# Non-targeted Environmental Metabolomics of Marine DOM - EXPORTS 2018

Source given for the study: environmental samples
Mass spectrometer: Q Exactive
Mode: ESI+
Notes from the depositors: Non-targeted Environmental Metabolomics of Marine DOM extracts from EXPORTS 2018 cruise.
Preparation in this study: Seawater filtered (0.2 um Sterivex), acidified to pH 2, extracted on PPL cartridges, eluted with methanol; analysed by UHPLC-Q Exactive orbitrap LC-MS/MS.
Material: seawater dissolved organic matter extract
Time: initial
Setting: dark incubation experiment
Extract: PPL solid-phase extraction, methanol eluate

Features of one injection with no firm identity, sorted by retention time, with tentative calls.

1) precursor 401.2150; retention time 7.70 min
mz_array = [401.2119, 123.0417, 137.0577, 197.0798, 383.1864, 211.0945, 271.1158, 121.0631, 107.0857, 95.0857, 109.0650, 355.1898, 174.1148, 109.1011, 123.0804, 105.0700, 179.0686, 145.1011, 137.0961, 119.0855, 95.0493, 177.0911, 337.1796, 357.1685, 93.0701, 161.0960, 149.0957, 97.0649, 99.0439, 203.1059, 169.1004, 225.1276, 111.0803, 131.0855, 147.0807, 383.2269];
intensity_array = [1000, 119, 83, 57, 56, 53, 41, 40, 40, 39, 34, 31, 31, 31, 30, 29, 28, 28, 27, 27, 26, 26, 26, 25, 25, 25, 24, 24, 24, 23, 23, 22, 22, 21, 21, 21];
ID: Low-mass fragments fit 145.1011 C11H13+, 137.0961 C9H13O+, 119.0855 C9H11+, 109.1011 C8H13+, 109.0650 C7H9O+, 107.0857 C8H11+, 105.0700 C8H9+, 95.0857 C7H11+.

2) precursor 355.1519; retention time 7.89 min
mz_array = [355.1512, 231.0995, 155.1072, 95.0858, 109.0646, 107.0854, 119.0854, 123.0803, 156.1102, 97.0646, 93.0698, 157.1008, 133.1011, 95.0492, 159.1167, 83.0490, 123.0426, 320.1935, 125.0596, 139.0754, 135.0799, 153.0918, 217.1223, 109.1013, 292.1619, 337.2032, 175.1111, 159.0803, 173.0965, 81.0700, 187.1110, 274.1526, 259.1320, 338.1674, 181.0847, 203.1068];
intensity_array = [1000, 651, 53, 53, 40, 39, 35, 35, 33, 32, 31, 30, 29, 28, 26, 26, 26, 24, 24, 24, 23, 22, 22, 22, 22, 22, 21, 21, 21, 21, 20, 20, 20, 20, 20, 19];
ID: Tentative composition C19H24NaO5+.

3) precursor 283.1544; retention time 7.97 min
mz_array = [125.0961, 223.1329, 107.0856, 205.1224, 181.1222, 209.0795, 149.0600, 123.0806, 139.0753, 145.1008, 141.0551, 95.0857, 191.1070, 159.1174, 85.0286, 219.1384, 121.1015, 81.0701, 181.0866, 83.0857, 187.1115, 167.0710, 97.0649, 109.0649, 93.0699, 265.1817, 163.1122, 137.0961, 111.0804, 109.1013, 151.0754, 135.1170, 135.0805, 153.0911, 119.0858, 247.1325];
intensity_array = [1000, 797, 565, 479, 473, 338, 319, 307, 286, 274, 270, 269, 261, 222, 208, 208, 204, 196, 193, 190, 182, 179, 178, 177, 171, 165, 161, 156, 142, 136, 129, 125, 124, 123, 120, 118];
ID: Neutral losses: C2H4O2 to 223.1329, CH2O2 + H2O to 219.1384, C6H10O4 to 137.0961, C6H10O5 to 121.1015. Likely formula C15H22O5 ([M+H]+, ion C15H23O5+).

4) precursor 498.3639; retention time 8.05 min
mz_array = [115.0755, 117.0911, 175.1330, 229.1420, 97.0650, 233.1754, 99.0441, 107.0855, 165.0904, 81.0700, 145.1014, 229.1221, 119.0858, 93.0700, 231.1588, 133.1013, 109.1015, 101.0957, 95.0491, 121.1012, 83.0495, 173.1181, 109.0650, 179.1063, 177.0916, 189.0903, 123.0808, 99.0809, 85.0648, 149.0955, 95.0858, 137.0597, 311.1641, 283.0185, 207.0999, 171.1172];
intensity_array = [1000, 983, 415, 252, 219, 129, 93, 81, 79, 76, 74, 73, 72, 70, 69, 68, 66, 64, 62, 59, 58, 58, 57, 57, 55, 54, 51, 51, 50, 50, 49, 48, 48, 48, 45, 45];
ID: Likely formula C24H48O9 ([M+NH4]+, ion C24H52NO9+).

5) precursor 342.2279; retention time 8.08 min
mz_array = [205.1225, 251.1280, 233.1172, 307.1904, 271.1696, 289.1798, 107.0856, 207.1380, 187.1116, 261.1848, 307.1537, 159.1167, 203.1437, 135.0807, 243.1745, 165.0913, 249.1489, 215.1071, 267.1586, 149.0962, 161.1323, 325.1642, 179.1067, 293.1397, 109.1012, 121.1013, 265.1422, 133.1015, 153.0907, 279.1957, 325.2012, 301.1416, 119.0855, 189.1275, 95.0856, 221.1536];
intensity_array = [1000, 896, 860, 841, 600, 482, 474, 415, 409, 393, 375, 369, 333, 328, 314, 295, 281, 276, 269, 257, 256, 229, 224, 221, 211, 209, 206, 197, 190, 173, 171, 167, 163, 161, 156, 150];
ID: Neutral losses: NH3 to 325.2012, H2O + NH3 to 307.1904. Likely formula C18H28O5 ([M+NH4]+, ion C18H32NO5+).

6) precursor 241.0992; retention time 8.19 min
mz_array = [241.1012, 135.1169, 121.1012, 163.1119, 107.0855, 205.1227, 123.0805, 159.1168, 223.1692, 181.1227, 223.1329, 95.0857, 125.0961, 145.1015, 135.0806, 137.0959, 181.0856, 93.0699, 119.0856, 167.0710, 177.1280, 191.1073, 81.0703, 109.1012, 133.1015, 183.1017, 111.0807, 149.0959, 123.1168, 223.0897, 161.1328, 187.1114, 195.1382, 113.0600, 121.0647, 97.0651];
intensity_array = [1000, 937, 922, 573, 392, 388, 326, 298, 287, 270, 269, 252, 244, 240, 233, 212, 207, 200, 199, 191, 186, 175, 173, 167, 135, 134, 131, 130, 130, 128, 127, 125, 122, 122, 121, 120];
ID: Neutral losses: H2O to 223.0897, HPO3 to 161.1328. Low-mass fragments fit 163.1119 C11H15O+, 159.1168 C12H15+, 145.1015 C11H13+, 135.1169 C10H15+, 125.0961 C8H13O+, 121.1012 C9H13+, 107.0855 C8H11+, 95.0857 C7H11+. Formula candidates: C12H18O3P+, score 0.54; C13H18ClO2+, score 0.43. Top candidate: [M+H]+ of C12H17O3P.

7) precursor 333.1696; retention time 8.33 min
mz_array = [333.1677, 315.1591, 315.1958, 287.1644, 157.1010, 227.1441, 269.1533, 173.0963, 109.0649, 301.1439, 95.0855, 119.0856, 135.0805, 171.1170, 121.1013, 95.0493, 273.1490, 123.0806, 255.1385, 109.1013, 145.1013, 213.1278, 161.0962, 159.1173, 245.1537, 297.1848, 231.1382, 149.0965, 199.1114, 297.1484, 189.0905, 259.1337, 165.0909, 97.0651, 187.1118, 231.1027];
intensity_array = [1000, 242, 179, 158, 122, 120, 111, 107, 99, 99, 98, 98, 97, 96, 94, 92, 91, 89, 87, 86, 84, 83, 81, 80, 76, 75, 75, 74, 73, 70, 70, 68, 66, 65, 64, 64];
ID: Neutral losses: H2O to 315.1591, CH4O to 301.1439, CH2O2 to 287.1644, CH2O2 + H2O to 269.1533. Low-mass fragments fit 171.1170 C13H15+, 157.1010 C12H13+, 135.0805 C9H11O+, 121.1013 C9H13+, 119.0856 C9H11+, 109.0649 C7H9O+, 95.0855 C7H11+, 95.0493 C6H7O+.

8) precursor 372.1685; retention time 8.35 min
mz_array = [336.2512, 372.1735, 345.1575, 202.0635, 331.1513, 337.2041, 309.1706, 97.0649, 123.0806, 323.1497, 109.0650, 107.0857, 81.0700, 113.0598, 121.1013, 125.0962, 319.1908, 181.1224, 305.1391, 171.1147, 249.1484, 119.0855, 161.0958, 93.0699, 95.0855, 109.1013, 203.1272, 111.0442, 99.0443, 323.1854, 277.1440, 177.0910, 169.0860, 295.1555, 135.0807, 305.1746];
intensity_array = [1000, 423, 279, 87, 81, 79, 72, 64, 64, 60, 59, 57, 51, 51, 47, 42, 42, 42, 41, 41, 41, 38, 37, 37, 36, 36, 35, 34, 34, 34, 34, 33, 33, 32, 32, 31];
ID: Neutral losses: HCN to 345.1575. Low-mass fragments fit 113.0598 C6H9O2+, 109.0650 C7H9O+, 107.0857 C8H11+, 97.0649 C6H9O+, 81.0700 C6H9+.

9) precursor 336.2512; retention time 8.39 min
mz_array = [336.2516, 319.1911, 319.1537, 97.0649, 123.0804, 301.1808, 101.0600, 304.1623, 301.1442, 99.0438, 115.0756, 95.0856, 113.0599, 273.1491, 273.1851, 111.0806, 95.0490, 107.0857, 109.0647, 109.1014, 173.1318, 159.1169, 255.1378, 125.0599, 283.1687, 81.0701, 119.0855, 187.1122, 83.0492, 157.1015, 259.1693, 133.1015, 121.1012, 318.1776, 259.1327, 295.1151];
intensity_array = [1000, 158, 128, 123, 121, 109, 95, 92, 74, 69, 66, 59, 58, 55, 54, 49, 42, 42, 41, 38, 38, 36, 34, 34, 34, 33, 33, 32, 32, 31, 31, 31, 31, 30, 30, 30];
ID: Low-mass fragments fit 115.0756 C6H11O2+, 113.0599 C6H9O2+, 111.0806 C7H11O+, 101.0600 C5H9O2+, 99.0438 C5H7O2+, 97.0649 C6H9O+, 95.0856 C7H11+, 95.0490 C6H7O+.

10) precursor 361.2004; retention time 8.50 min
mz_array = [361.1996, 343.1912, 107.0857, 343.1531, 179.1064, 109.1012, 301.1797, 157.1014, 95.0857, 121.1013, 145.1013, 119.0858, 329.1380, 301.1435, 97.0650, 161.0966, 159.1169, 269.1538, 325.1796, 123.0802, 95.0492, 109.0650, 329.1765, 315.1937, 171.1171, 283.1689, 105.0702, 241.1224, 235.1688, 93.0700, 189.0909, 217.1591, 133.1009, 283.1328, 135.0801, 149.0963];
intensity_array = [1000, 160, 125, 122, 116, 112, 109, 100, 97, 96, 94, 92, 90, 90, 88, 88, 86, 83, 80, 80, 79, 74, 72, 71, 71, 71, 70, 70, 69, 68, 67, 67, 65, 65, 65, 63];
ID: Neutral losses: 2 H2O to 325.1796, C2H4O2 to 301.1797. Tentative composition C21H29O5+.

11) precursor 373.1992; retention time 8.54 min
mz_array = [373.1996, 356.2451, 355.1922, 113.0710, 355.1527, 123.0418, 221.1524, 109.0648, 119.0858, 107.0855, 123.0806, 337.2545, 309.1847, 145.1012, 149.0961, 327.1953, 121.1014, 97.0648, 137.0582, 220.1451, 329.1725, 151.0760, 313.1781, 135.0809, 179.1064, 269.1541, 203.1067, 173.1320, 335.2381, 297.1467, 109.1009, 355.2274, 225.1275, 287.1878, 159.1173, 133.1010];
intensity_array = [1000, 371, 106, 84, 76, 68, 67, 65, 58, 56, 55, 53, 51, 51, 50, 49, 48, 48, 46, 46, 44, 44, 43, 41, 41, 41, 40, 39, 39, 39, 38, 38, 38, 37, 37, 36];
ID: Neutral losses: C2H4O2 to 313.1781. Tentative composition C20H30NaO5+. Likely class: Prenol lipids.
Possible structures for C20H30O5 [M+Na]+ (probability): Andrographolide, C=C1CCC2C(C)(CO)C(O)CCC2(C)C1CC=C1C(=O)OCC1O: 0.32; something else: 0.68

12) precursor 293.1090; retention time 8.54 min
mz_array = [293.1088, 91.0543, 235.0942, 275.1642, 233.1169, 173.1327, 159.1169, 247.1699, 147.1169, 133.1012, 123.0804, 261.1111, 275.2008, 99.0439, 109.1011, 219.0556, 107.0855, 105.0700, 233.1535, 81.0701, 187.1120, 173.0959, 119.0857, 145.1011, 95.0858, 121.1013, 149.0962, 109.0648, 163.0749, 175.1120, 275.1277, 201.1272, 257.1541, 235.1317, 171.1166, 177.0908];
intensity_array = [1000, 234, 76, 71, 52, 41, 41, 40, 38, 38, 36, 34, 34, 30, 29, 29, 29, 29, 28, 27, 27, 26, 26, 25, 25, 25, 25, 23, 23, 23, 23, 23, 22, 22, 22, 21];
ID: Tentative composition C19H18OP+.

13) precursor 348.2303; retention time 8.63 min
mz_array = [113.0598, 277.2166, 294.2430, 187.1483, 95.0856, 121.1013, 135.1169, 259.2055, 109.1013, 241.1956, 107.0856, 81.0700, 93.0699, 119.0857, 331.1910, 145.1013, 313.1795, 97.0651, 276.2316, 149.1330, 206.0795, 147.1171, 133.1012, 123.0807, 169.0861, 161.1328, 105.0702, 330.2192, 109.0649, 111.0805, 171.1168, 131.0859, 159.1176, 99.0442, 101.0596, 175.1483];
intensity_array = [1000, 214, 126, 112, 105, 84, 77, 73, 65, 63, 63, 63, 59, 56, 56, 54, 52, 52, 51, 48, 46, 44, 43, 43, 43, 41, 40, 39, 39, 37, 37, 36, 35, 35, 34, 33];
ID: Low-mass fragments fit 135.1169 C10H15+, 121.1013 C9H13+, 113.0598 C6H9O2+, 109.1013 C8H13+, 107.0856 C8H11+, 95.0856 C7H11+, 93.0699 C7H9+, 81.0700 C6H9+. Formula candidates: C17H35NO4P+, score 0.30.

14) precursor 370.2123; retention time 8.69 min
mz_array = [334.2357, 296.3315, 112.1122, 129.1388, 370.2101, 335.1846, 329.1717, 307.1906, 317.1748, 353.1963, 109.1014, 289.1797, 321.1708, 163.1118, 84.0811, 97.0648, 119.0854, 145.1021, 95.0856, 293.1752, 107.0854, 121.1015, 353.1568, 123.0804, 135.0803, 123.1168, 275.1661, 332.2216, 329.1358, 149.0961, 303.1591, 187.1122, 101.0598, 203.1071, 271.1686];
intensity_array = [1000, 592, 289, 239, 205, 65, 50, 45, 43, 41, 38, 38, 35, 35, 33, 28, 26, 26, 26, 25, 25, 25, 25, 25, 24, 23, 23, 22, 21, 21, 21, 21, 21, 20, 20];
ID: Neutral losses: HCl to 334.2357. Low-mass fragments fit 129.1388 C7H17N2+, 112.1122 C7H14N+.

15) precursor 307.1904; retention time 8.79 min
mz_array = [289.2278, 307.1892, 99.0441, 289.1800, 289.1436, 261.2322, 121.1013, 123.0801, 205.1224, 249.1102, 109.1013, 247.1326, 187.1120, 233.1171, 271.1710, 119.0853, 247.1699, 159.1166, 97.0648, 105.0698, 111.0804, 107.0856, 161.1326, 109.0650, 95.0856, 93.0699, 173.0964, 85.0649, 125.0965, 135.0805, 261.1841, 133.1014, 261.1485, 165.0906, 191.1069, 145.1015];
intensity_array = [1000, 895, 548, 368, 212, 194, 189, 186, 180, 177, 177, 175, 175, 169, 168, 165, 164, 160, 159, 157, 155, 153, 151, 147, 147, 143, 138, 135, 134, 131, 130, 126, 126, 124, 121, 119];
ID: Neutral losses: H2O to 289.1800, CH2O2 to 261.1841, C2H4O2 to 247.1699, C6H10O4 to 161.1326. The ion is C18H27O4+.
